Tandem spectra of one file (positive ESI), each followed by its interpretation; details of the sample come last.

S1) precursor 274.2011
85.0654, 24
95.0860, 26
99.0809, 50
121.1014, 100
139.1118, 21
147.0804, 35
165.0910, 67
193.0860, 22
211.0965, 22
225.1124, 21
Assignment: Ion C14H28NO4+, likely [M+NH4]+ of C14H24O4; structure open. (p = 0.85). It comes off at 467 s.
Peak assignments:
  m/z 147.0804 C10H11O+ loss of C4H17NO3
  m/z 139.1118 C9H15O+ loss of C5H13NO3
  m/z 99.0809 C6H11O+ loss of C8H17NO3
  m/z 95.0860 C7H11+ loss of C7H17NO4
  m/z 85.0654 C5H9O+ loss of C9H19NO3

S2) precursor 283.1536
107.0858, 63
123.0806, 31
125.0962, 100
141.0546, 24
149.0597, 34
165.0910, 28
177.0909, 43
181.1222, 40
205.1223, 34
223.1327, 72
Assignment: Ion C15H23O5+, likely [M+H]+ of C15H22O5; structure open. (p = 0.84). It comes off at 470 s.
Peak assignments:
  m/z 223.1327 C13H19O3+ loss of C2H4O2
  m/z 205.1223 C13H17O2+ loss of C2H6O3
  m/z 181.1222 C11H17O2+ loss of C4H6O3
  m/z 177.0909 C11H13O2+ loss of C4H10O3
  m/z 165.0910 C10H13O2+ loss of C5H10O3
  m/z 149.0597 C9H9O2+ loss of C6H14O3
  m/z 141.0546 C7H9O3+ loss of C8H14O2
  m/z 125.0962 C8H13O+ loss of C7H10O4
  m/z 107.0858 C8H11+ loss of C7H12O5

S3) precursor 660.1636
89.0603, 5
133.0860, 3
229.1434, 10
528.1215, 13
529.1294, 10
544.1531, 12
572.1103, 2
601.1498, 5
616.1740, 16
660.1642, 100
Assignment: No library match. No formula scored well. Losses from the precursor: CO2 to 616.1740, C5H8O4 to 528.1215. It comes off at 474 s.

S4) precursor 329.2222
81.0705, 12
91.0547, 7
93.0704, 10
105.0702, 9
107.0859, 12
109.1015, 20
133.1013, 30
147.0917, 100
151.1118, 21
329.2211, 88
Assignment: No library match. Candidate ion formulas, none certain: C20H29N2O2+, score 0.65. The first would be C20H28N2O2 as [M+H]+. Assuming C20H29N2O2+: fragment formulas: 151.1118 C10H15O+, 147.0917 C9H11N2+, 109.1015 C8H13+, 107.0859 C8H11+, 105.0702 C8H9+, 93.0704 C7H9+, 91.0547 C7H7+, 81.0705 C6H9+. It comes off at 475 s.

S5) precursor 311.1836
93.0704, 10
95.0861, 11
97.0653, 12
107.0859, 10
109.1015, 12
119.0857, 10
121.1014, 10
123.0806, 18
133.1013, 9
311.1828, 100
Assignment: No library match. No formula scored well. Low-mass fragments fit 119.0857 C9H11+, 109.1015 C8H13+, 107.0859 C8H11+, 97.0653 C6H9O+, 95.0861 C7H11+, 93.0704 C7H9+. It comes off at 475 s.

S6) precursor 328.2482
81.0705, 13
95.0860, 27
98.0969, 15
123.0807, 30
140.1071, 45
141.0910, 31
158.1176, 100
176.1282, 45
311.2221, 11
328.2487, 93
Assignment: [M+H]+ of C18H33NO4; a weak lead is CC(C)CC1NC(=O)CCCCCCCC(C)OC(=O)CC1O or something close to it. (p = 0.54). It comes off at 476 s.
Peak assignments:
  m/z 328.2487 C18H34NO4+ precursor
  m/z 311.2221 C18H31O4+ loss of NH3
  m/z 176.1282 C8H18NO3+ loss of C10H16O
  m/z 158.1176 C8H16NO2+ loss of C10H18O2
  m/z 141.0910 C8H13O2+ loss of C10H21NO2
  m/z 140.1071 C8H14NO+ loss of C10H20O3
  m/z 98.0969 C6H12N+
  m/z 95.0860 C7H11+
  m/z 81.0705 C6H9+

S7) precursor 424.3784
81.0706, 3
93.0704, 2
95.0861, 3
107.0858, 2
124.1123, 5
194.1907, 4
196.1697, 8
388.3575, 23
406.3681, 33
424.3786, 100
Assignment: Probably Cer 26:2;O2, C26H49NO3, as [M+H]+. (p = 0.76). It comes off at 477 s.
Peak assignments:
  m/z 424.3786 C26H50NO3+ precursor
  m/z 406.3681 C26H48NO2+ loss of H2O
  m/z 388.3575 C26H46NO+ loss of 2 H2O
  m/z 196.1697 C12H22NO+
  m/z 194.1907 C13H24N+
  m/z 124.1123 C8H14N+
  m/z 107.0858 C8H11+
  m/z 95.0861 C7H11+
  m/z 93.0704 C7H9+
  m/z 81.0706 C6H9+

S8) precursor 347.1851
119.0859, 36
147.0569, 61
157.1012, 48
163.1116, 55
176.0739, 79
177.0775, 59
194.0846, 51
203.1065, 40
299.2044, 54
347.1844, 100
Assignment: Composition C20H27O5+; not identified further. (p = 0.99). It comes off at 480 s.
Peak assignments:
  m/z 347.1844 C20H27O5+ precursor
  m/z 203.1065 C13H15O2+ loss of C7H12O3
  m/z 163.1116 C11H15O+ loss of C9H12O4
  m/z 157.1012 C12H13+ loss of C8H14O5
  m/z 119.0859 C9H11+

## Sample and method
Source given for the study: environmental samples
Instrument: Q Exactive
Method: positive mode
Extract: PPL solid-phase extraction
Material: seawater dissolved organic matter
Project: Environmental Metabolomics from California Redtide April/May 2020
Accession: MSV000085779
